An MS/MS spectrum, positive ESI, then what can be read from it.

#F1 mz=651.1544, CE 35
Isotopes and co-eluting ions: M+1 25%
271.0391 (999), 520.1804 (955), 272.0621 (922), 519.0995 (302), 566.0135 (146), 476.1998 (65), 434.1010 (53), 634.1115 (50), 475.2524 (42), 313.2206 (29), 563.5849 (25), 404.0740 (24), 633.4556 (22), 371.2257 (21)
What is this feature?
The ion is C29H31O17+. A better scan would help confirm this. Observed at 4283 s.
Fragment ions: 519.0995 C20H23O16+

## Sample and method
Listed for the study as a whole: Petroselinum crispum, blank sample
Acquired on: LTQ-FT (Thermo Fisher Scientific)
Sample metadata: cultivar: Paramount; tissue: shoot; treatment: greenhouse grown
Dataset: LC-MS analysis of parsley
